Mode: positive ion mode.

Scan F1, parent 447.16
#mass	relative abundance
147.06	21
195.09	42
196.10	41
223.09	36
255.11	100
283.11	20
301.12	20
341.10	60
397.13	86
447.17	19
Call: The ion is C24H23N4O5+. Likely class: Carboxylic acids and derivatives. RT 170 s.
Possible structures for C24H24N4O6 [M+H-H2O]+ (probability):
COC(=O)C(CC1(O)c2ccccc2N2C(=O)C(C)(C)N(O)C21)n1cnc2ccccc2c1=O 30%
something else 70%

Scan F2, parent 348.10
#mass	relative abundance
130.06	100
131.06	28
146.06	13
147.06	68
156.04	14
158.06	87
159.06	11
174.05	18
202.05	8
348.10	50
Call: [M+H]+ of C19H13N3O4; best candidate, uncertain: O=C1OC2(CC1n1cnc3ccccc3c1=O)C(=O)Nc1ccccc12. RT 177 s.
Possible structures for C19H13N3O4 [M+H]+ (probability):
O=C1OC2(CC1n1cnc3ccccc3c1=O)C(=O)Nc1ccccc12 68%
something else 32%

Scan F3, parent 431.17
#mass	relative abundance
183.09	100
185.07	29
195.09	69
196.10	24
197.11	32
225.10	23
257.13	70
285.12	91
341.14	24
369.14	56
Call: Best ion formula, uncertain: C24H23N4O4+. RT 178 s.

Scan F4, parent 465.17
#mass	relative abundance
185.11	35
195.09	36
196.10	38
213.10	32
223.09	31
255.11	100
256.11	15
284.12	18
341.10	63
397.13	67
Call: [M+H]+ of C24H24N4O6; best candidate, uncertain: COC(=O)C(CC1(O)c2ccccc2N2C(=O)C(C)(C)N(O)C21)n1cnc2ccccc2c1=O. Likely class: Carboxylic acids and derivatives. RT 179 s.
Possible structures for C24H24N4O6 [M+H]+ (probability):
COC(=O)C(CC1(O)c2ccccc2N2C(=O)C(C)(C)N(O)C21)n1cnc2ccccc2c1=O 63%
something else 37%

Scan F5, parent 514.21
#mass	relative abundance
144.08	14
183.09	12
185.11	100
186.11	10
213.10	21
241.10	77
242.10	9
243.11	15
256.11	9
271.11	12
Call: Best ion formula, uncertain: C28H28N5O5+. RT 195 s.

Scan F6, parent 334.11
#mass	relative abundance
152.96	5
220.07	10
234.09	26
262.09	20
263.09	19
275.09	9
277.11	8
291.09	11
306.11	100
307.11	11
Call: Best ion formula, uncertain: C20H16NO4+. RT 200 s.

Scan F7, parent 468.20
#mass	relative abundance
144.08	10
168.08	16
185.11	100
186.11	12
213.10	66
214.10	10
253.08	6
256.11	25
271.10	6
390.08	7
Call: Best ion formula, uncertain: C27H26N5O3+. RT 206 s.
Possible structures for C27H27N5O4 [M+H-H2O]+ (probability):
Scequinadoline F, CC(C)=C1NC(=O)C(CC2(O)c3ccccc3N3C(=O)C(C)(C)NC32)n2c1nc1ccccc1c2=O 43%
Scequinadoline D, CCC1NC2N(C1=O)c1ccccc1C2(O)CC1C(=O)NC(=C(C)C)c2nc3ccccc3c(=O)n21 3%
something else 54%

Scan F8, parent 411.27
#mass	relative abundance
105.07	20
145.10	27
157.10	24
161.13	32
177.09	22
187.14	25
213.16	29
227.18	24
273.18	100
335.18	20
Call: Best ion formula, uncertain: C23H39O6+. RT 224 s.

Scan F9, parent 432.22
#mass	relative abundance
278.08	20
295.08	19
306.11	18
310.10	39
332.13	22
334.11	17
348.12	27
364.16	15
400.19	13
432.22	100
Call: Best ion formula, uncertain: C27H30NO4+. RT 230 s.

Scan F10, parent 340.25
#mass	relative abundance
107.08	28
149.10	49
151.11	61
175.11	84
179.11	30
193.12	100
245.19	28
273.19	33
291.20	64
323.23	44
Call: Best ion formula, uncertain: C19H34NO4+. RT 245 s.

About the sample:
Instrument: Maxis II HD Bruker q-TOF
This injection: run type: standard
Dataset: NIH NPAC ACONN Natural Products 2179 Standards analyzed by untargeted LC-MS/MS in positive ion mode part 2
